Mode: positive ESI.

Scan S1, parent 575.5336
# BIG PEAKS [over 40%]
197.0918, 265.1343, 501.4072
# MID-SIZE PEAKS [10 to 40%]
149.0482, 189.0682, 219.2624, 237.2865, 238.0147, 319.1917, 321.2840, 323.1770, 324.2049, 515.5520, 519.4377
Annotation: Tentative composition C36H72NaO3+. Another ion of the same compound would help confirm this. RT = 67.7 min

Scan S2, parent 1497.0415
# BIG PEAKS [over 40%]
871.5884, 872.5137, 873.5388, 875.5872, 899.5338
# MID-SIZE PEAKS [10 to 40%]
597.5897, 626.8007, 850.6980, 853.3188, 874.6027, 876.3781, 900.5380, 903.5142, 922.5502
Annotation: Tentative composition C81H153NNaO17P2+. Another ion of the same compound would help confirm this. Much of the strong signal is not assigned to this ion. RT = 67.2 min

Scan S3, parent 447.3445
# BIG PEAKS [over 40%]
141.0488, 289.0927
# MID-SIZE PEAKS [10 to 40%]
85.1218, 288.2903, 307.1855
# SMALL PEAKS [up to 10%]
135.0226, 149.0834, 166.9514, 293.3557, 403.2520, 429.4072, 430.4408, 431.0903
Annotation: Tentative composition C28H47O4+. This scan alone may not settle the call. Much of the strong signal is not assigned to this ion. RT = 67.2 min

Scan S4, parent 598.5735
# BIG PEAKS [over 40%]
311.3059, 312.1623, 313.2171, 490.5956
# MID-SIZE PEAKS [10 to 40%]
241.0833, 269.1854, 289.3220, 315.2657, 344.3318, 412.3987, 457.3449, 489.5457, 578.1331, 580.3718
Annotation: Tentative composition C37H76NO4+. This scan alone may not settle the call. RT = 67.3 min

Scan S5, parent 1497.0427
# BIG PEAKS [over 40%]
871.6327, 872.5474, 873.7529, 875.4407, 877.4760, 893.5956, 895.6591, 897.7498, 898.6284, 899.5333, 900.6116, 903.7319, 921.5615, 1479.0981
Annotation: Tentative composition C81H153NNaO17P2+. Another ion of the same compound would help confirm this. Much of the strong signal is not assigned to this ion. RT = 68.2 min

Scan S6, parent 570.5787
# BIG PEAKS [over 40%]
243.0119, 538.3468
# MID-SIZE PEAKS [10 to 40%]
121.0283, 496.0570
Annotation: Tentative composition C36H76NO3+. This scan alone may not settle the call. RT = 67.6 min

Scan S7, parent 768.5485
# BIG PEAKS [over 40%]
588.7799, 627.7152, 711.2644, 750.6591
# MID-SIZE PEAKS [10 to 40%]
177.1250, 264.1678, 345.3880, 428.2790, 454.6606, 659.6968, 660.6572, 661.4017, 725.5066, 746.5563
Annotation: Tentative composition C43H79NO8P+. This scan alone may not settle the call. RT = 68.1 min

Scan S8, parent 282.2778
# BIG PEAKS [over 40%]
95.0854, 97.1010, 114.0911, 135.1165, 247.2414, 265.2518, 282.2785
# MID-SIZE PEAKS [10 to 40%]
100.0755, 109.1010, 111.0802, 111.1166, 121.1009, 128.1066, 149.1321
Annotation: A weak lead: FA 18:1 amide, C18H35NO, [M+H]+. (p = 0.53). RT = 67.1 min.
Peaks:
95.0854: C7H11+
97.1010: C7H13+
100.0755: C5H10NO+
109.1010: C8H13+
111.0802: C7H11O+
111.1166: C8H15+
114.0911: C6H12NO+
121.1009: C9H13+
128.1066: C7H14NO+
135.1165: C10H15+
149.1321: C11H17+
247.2414: C18H31+ (loss of H2O + NH3)
265.2518: C18H33O+ (loss of NH3)
282.2785: C18H36NO+ (precursor)

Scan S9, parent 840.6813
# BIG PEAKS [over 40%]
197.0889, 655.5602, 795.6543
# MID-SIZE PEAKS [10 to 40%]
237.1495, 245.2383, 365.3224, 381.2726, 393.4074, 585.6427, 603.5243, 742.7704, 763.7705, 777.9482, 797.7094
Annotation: Tentative composition C49H95NO7P+. This scan alone may not settle the call. RT = 67.8 min

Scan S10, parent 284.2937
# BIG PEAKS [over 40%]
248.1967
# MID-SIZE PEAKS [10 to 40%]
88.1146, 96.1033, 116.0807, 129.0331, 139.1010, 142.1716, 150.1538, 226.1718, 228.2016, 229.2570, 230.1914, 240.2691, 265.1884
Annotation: Tentative composition C18H38NO+. RT = 67.9 min

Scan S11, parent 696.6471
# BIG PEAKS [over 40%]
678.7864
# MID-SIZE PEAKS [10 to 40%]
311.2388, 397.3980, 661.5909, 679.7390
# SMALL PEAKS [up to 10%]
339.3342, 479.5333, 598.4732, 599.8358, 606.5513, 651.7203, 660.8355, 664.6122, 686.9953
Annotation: Tentative composition C43H86NO5+. Much of the strong signal is not assigned to this ion. RT = 67.0 min

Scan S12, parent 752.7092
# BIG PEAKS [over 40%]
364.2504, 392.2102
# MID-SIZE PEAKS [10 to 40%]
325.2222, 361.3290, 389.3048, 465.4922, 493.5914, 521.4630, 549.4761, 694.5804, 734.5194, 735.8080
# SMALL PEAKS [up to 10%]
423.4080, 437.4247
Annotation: Tentative composition C47H94NO5+. RT = 67.5 min

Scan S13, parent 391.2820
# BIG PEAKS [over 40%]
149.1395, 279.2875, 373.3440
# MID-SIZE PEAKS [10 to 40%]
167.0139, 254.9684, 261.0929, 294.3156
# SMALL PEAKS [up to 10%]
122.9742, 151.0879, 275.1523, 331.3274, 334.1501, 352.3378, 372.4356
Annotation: Tentative composition C24H39O4+. This scan alone may not settle the call. Much of the strong signal is not assigned to this ion. RT = 67.2 min

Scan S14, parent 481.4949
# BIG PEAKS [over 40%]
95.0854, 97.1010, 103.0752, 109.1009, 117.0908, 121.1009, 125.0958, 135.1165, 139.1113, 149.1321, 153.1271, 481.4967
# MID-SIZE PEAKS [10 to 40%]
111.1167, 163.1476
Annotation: [M+H]+ of C32H64O2; a weak lead is Methyl hentriacontanoate, CCCCCCCCCCCCCCCCCCCCCCCCCCCCCCC(=O)OC or something close to it. Class: Fatty Acyls. (p = 0.51). RT = 67.6 min.
Ranked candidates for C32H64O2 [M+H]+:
Methyl hentriacontanoate, CCCCCCCCCCCCCCCCCCCCCCCCCCCCCCC(=O)OC (0.21)
ethyl triacontanoate, CCCCCCCCCCCCCCCCCCCCCCCCCCCCCC(=O)OCC (0.05)
hexyl hexacosanoate, CCCCCCCCCCCCCCCCCCCCCCCCCC(=O)OCCCCCC (0.04)
not listed (0.70)
Peaks:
95.0854: C7H11+
97.1010: C7H13+
103.0752: C5H11O2+
109.1009: C8H13+
111.1167: C8H15+
117.0908: C6H13O2+
121.1009: C9H13+
125.0958: C8H13O+
135.1165: C10H15+
139.1113: C9H15O+
149.1321: C11H17+
153.1271: C10H17O+
163.1476: C12H19+
481.4967: C32H65O2+ (precursor)

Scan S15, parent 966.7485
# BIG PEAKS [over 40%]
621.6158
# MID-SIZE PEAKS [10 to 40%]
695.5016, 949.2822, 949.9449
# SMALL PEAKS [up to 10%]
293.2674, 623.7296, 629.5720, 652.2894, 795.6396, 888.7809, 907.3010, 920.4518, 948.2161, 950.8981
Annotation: Tentative composition C63H100NO6+. RT = 68.1 min.
Peaks:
621.6158: C41H81O3+
695.5016: C47H67O4+

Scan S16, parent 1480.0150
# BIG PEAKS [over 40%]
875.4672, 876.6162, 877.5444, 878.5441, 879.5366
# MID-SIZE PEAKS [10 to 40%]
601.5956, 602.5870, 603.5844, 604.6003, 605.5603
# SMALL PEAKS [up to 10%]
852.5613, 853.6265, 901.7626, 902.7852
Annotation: Tentative composition C81H150NaO17P2+. This scan alone may not settle the call. Much of the strong signal is not assigned to this ion. RT = 67.2 min

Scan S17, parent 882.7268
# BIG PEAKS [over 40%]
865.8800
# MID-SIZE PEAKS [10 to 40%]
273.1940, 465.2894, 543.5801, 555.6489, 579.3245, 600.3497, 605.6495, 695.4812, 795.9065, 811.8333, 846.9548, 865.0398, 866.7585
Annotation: Ion formula C59H96NO4+; adduct and structure open. This scan alone may not settle the call. RT = 67.8 min

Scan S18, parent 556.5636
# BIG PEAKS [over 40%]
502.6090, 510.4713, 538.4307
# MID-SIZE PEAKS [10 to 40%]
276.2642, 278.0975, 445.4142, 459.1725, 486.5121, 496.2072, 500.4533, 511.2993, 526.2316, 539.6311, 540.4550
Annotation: Tentative composition C35H74NO3+. This scan alone may not settle the call. RT = 66.8 min

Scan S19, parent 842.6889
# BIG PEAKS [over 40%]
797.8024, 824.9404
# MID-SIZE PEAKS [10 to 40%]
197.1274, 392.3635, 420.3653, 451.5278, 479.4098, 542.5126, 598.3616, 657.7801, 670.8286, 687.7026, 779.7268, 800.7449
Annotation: Tentative composition C49H95NO7P+. The selected precursor is its M+2 isotope peak. RT = 67.6 min

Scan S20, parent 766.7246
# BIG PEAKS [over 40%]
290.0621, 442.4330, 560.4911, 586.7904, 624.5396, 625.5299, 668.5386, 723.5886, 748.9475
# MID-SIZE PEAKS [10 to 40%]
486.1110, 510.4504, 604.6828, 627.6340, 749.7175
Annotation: Tentative composition C48H96NO5+. RT = 68.0 min

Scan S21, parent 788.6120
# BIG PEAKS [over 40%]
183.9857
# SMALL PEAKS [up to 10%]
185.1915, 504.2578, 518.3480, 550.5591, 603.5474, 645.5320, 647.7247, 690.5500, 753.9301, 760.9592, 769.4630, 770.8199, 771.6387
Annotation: Tentative composition C44H87NO8P+. Much of the strong signal is not assigned to this ion. RT = 68.0 min

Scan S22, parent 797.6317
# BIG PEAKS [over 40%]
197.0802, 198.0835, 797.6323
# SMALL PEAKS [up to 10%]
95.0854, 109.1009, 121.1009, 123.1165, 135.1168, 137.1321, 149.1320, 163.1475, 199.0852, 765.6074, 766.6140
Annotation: Small ions: 109.1009 C8H13+, 95.0854 C7H11+. RT = 67.6 min

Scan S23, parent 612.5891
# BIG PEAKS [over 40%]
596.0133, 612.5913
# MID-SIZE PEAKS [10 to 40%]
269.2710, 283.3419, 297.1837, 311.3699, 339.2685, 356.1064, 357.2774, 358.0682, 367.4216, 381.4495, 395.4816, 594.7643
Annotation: Tentative composition C38H78NO4+. Much of the strong signal is not assigned to this ion. RT = 67.9 min

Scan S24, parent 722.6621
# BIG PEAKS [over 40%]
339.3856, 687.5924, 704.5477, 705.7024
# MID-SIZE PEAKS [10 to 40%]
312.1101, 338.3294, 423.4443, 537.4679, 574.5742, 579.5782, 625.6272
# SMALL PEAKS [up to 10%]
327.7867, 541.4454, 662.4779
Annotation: Ion formula C45H88NO5+; adduct and structure open. This scan alone may not settle the call. RT = 67.0 min

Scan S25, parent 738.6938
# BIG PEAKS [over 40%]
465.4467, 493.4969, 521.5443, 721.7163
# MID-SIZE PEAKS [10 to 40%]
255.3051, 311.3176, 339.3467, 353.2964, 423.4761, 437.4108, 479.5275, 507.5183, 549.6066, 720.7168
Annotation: Ion formula C46H92NO5+; adduct and structure open. This scan alone may not settle the call. RT = 66.9 min

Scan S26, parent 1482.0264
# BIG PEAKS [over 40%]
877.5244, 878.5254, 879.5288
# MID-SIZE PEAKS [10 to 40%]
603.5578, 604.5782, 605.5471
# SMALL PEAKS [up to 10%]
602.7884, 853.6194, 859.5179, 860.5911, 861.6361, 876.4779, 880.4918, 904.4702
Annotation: Tentative composition C81H150NaO17P2+. The selected precursor is its M+2 isotope peak. RT = 67.8 min

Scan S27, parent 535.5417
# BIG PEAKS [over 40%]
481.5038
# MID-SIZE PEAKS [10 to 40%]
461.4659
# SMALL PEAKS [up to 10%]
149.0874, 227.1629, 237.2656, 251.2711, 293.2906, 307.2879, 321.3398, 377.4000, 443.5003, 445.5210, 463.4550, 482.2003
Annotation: Tentative composition C36H71O2+. Another ion of the same compound would help confirm this. RT = 67.6 min

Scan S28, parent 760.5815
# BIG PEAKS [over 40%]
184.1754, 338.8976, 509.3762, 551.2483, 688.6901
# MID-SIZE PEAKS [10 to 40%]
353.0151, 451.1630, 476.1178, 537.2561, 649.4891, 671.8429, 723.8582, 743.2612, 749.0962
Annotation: Tentative composition C42H83NO8P+. RT = 67.6 min

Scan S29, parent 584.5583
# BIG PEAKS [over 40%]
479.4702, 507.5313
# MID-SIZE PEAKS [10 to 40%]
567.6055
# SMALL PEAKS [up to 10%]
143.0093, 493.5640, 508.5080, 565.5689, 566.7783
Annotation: Tentative composition C36H74NO4+. This scan alone may not settle the call. RT = 67.4 min

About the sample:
Organism: Mus musculus
MS platform: LTQ Orbitrap Velos
Preparation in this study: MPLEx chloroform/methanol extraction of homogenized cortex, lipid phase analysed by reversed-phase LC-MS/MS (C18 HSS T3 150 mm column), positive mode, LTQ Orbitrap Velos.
Sample metadata: extract: MPLEx chloroform/methanol, lipid phase; time: 2 days; treatment: mock (PBS); material: brain cortex; strain: C57BL/6J; method: LC-MS/MS lipidomics, positive mode, C18 150 mm
Project: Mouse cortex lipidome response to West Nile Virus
